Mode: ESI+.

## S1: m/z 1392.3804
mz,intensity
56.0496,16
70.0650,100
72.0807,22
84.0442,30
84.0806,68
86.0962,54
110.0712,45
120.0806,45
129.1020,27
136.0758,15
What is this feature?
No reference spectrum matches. No formula scored well. Fragments with one fitting formula: 136.0758 C8H10NO+, 129.1020 C6H13N2O+, 120.0806 C8H10N+, 110.0712 C5H8N3+, 86.0962 C5H12N+, 84.0806 C5H10N+, 84.0442 C4H6NO+, 72.0807 C4H10N+, 70.0650 C4H8N+, 56.0496 C3H6N+. Often a marker: 120.0806 (phenylalanine immonium), 110.0712 (histidine immonium), 84.0806 (lysine or pipecolate immonium); isomers are possible. Elutes at 5.2 min.

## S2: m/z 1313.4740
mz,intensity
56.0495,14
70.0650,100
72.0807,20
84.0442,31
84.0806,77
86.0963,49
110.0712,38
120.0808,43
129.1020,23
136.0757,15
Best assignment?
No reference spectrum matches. No formula scored well. Fragments with one fitting formula: 136.0757 C8H10NO+, 129.1020 C6H13N2O+, 120.0808 C8H10N+, 110.0712 C5H8N3+, 86.0963 C5H12N+, 84.0806 C5H10N+, 84.0442 C4H6NO+, 72.0807 C4H10N+, 70.0650 C4H8N+, 56.0495 C3H6N+. Often a marker: 120.0808 (phenylalanine immonium), 110.0712 (histidine immonium), 84.0806 (lysine or pipecolate immonium); isomers are possible. Elutes at 5.2 min.

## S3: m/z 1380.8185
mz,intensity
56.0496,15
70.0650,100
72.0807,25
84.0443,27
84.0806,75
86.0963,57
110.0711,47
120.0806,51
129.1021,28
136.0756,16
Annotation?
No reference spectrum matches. No formula scored well. Fragments with one fitting formula: 136.0756 C8H10NO+, 129.1021 C6H13N2O+, 120.0806 C8H10N+, 110.0711 C5H8N3+, 86.0963 C5H12N+, 84.0806 C5H10N+, 84.0443 C4H6NO+, 72.0807 C4H10N+, 70.0650 C4H8N+, 56.0496 C3H6N+. Often a marker: 136.0756 (tyrosine immonium), 120.0806 (phenylalanine immonium), 110.0711 (histidine immonium); isomers are possible. Elutes at 5.2 min.

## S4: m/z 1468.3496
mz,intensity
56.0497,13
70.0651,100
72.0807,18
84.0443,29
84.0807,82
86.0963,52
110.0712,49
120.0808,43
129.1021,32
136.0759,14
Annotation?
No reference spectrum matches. No formula scored well. Fragments with one fitting formula: 136.0759 C8H10NO+, 129.1021 C6H13N2O+, 120.0808 C8H10N+, 110.0712 C5H8N3+, 86.0963 C5H12N+, 84.0807 C5H10N+, 84.0443 C4H6NO+, 72.0807 C4H10N+, 70.0651 C4H8N+, 56.0497 C3H6N+. Often a marker: 120.0808 (phenylalanine immonium), 110.0712 (histidine immonium), 84.0807 (lysine or pipecolate immonium); isomers are possible. Elutes at 5.2 min.

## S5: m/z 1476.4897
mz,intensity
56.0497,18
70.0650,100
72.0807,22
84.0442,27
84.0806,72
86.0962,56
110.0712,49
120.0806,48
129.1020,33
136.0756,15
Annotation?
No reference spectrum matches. No formula scored well. Fragments with one fitting formula: 136.0756 C8H10NO+, 129.1020 C6H13N2O+, 120.0806 C8H10N+, 110.0712 C5H8N3+, 86.0962 C5H12N+, 84.0806 C5H10N+, 84.0442 C4H6NO+, 72.0807 C4H10N+, 70.0650 C4H8N+, 56.0497 C3H6N+. Often a marker: 136.0756 (tyrosine immonium), 120.0806 (phenylalanine immonium), 110.0712 (histidine immonium); isomers are possible. Elutes at 5.2 min.

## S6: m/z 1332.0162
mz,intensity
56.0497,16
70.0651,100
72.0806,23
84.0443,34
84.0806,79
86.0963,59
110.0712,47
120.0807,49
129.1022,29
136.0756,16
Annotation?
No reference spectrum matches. No formula scored well. Fragments with one fitting formula: 136.0756 C8H10NO+, 129.1022 C6H13N2O+, 120.0807 C8H10N+, 110.0712 C5H8N3+, 86.0963 C5H12N+, 84.0806 C5H10N+, 84.0443 C4H6NO+, 72.0806 C4H10N+, 70.0651 C4H8N+, 56.0497 C3H6N+. Often a marker: 136.0756 (tyrosine immonium), 120.0807 (phenylalanine immonium), 110.0712 (histidine immonium); isomers are possible. Elutes at 5.2 min.

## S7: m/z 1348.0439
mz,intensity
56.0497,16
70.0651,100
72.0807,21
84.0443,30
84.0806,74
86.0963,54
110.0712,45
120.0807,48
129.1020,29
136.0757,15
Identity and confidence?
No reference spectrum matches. No formula scored well. Fragments with one fitting formula: 136.0757 C8H10NO+, 129.1020 C6H13N2O+, 120.0807 C8H10N+, 110.0712 C5H8N3+, 86.0963 C5H12N+, 84.0806 C5H10N+, 84.0443 C4H6NO+, 72.0807 C4H10N+, 70.0651 C4H8N+, 56.0497 C3H6N+. Often a marker: 136.0757 (tyrosine immonium), 120.0807 (phenylalanine immonium), 110.0712 (histidine immonium); isomers are possible. Elutes at 5.2 min.

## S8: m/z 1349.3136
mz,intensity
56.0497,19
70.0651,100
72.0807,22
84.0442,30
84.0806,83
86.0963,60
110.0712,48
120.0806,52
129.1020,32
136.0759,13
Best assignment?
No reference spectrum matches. No formula scored well. Fragments with one fitting formula: 136.0759 C8H10NO+, 129.1020 C6H13N2O+, 120.0806 C8H10N+, 110.0712 C5H8N3+, 86.0963 C5H12N+, 84.0806 C5H10N+, 84.0442 C4H6NO+, 72.0807 C4H10N+, 70.0651 C4H8N+, 56.0497 C3H6N+. Often a marker: 120.0806 (phenylalanine immonium), 110.0712 (histidine immonium), 84.0806 (lysine or pipecolate immonium); isomers are possible. Elutes at 5.2 min.

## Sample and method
Species: Mus musculus
MS platform: Q Exactive
Preparation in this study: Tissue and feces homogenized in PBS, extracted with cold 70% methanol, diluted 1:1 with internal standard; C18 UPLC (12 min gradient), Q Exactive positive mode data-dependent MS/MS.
Extract: 70% methanol
Material: blood serum
Title: BAAT knockout mouse metabolome
